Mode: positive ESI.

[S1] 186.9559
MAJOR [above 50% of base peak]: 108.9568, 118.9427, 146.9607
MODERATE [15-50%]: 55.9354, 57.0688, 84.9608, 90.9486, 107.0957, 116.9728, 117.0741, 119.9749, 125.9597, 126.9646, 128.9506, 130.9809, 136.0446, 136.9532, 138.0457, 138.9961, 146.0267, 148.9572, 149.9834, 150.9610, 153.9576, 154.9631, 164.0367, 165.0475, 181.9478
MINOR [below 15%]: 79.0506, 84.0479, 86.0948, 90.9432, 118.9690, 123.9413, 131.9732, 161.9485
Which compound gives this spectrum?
Likely inorganic or metal-containing ion. A better scan would help confirm this. (p = 0.78). Retention time: 1.0 min.

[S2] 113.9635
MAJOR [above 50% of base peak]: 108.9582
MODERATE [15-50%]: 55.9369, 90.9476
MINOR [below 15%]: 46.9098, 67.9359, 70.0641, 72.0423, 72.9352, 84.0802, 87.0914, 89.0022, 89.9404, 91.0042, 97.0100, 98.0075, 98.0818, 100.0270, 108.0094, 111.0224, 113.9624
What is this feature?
Likely inorganic or metal-containing ion. (p = 0.80). Retention time: 0.8 min.

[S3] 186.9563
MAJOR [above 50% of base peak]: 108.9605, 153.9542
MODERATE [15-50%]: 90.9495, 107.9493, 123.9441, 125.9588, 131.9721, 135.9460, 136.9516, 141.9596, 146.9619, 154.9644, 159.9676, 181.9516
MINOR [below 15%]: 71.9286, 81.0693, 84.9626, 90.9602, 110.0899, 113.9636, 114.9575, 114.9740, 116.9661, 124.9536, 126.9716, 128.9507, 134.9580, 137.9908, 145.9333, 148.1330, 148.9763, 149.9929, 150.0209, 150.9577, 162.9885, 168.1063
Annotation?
Likely inorganic or metal-containing ion. (p = 0.80). Retention time: 1.0 min.

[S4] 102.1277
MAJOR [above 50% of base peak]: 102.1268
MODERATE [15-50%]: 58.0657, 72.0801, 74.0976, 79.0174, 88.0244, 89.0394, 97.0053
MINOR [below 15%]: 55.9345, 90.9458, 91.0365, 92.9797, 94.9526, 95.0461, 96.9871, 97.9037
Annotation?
Likely formula C6H15N ([M+H]+, ion C6H16N+). Retention time: 0.8 min.

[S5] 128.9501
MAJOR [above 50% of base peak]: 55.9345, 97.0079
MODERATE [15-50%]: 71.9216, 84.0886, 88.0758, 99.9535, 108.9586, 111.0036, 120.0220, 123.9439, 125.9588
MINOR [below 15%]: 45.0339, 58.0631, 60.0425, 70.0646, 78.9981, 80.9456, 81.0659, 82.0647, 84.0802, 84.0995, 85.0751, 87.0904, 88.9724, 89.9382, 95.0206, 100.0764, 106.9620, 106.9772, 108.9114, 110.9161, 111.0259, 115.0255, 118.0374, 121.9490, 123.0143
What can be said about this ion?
Tentative composition C2H3Cl2O2+. A better scan would help confirm this. Some main peaks are unassigned, so the spectrum may be mixed. Retention time: 0.8 min.

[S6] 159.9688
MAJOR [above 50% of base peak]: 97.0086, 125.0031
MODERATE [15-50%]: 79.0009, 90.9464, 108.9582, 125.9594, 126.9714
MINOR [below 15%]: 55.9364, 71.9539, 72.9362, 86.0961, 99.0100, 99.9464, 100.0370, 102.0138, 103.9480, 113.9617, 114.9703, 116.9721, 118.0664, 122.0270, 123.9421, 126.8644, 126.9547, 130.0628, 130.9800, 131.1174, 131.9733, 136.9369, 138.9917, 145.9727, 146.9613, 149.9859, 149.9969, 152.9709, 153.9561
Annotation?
Likely inorganic or metal-containing ion. (p = 0.80). Retention time: 0.9 min.

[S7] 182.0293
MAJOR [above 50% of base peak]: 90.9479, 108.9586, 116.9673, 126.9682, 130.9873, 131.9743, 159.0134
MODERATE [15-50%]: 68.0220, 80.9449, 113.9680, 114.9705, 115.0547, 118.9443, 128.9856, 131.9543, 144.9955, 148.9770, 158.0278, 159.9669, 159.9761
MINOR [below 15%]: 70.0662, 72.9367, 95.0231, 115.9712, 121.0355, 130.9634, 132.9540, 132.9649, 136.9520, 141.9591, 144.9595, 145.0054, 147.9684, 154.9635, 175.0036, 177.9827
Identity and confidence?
Likely inorganic or metal-containing ion. (p = 0.65). Retention time: 0.9 min.

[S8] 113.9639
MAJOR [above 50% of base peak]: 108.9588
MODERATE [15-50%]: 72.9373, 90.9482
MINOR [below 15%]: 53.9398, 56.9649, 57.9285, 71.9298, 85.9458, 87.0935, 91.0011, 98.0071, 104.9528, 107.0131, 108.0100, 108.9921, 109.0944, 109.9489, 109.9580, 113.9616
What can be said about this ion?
Likely inorganic or metal-containing ion. (p = 0.80). Retention time: 1.0 min.

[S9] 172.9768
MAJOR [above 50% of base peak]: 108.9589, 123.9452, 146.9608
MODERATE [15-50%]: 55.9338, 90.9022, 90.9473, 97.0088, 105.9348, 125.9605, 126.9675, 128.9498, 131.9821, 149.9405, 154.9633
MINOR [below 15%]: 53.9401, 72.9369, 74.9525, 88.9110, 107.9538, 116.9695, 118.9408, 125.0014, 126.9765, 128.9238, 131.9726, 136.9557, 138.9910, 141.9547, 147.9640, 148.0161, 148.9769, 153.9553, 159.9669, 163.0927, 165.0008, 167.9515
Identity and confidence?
Likely inorganic or metal-containing ion. (p = 0.80). Retention time: 1.0 min.

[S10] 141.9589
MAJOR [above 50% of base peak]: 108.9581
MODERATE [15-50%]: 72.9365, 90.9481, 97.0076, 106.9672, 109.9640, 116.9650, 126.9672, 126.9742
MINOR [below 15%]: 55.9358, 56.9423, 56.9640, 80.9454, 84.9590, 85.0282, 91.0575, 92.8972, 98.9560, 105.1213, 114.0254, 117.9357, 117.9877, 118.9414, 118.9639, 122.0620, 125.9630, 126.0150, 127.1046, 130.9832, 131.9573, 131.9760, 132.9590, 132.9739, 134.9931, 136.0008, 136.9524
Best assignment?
Likely inorganic or metal-containing ion. (p = 0.65). Retention time: 0.9 min.

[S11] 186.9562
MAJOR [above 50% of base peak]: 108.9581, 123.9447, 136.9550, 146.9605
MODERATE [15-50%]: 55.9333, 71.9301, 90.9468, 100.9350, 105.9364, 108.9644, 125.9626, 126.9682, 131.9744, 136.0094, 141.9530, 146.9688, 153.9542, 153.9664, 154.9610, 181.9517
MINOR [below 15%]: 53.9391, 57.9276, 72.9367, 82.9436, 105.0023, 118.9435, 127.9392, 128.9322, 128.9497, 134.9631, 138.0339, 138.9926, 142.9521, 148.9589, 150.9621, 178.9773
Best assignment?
Likely inorganic or metal-containing ion. (p = 0.80). Retention time: 1.0 min.

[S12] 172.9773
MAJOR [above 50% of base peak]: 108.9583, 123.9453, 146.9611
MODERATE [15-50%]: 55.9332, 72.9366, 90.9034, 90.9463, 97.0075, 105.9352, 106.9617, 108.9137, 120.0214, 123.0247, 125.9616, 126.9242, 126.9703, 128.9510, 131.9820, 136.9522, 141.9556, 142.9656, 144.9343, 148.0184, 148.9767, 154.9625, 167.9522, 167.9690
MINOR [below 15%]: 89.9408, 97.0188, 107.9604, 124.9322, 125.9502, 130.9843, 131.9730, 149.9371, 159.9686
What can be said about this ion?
Likely inorganic or metal-containing ion. (p = 0.80). Retention time: 1.0 min.

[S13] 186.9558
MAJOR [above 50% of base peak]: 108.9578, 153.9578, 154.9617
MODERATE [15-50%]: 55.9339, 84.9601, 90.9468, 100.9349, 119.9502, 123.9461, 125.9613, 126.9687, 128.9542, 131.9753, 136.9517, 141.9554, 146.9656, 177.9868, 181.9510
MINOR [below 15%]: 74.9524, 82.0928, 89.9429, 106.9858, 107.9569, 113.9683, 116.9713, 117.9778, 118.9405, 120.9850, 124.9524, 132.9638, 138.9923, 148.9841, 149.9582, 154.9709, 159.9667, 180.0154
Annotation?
Likely inorganic or metal-containing ion. (p = 0.65). Retention time: 1.0 min.

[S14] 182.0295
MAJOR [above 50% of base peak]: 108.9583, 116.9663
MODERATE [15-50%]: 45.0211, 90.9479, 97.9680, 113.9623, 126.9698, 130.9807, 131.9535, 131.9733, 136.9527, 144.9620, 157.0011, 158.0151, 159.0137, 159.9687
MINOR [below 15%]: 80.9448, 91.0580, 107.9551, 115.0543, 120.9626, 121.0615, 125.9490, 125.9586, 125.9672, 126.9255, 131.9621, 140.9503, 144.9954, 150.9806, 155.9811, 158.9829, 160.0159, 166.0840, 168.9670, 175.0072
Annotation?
Likely inorganic or metal-containing ion. (p = 0.65). Retention time: 0.9 min.

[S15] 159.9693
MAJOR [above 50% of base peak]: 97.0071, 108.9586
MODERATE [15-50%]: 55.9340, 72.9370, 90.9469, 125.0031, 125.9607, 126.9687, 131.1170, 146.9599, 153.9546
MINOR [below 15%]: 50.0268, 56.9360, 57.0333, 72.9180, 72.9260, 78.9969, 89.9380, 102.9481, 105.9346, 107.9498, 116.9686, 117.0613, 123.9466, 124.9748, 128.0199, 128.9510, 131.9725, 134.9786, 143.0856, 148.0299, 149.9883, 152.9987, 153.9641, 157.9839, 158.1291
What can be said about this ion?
Likely inorganic or metal-containing ion. (p = 0.80). Retention time: 0.9 min.

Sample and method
Mass spectrometer: UHPLC-ESI-MS qTof
Run type: blank
Data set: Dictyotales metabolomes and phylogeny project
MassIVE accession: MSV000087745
